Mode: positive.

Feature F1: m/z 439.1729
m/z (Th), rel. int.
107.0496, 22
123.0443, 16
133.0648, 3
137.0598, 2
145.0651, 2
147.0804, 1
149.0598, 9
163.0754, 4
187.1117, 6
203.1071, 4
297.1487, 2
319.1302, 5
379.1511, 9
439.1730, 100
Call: [M+Na]+ of C23H28O7; best candidate, uncertain: CC(=O)OC(CCc1ccc(O)cc1)CC(CCc1ccc(O)c(O)c1)OC(C)=O. Eluted at 4.1 min.
Structure candidates for C23H28O7 [M+Na]+, most likely first: 59% CC(=O)OC(CCc1ccc(O)cc1)CC(CCc1ccc(O)c(O)c1)OC(C)=O | 41% other
Annotated peaks: 439.1730: C23H28NaO7+ precursor | 379.1511: C21H24NaO5+ | 319.1302: C19H20NaO3+ | 297.1487: C19H21O3+ | 203.1071: C13H15O2+ | 187.1117: C13H15O+ | 163.0754: C10H11O2+ | 149.0598: C9H9O2+ | 147.0804: C10H11O+ | 145.0651: C10H9O+ | 133.0648: C9H9O+ | 123.0443: C7H7O2+ | 107.0496: C7H7O+

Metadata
Species named by the depositors: Homo sapiens
Instrument: Q Exactive
Method: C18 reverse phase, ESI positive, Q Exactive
Extract: methanol-water (1:1)
Material: food: ginger
Project: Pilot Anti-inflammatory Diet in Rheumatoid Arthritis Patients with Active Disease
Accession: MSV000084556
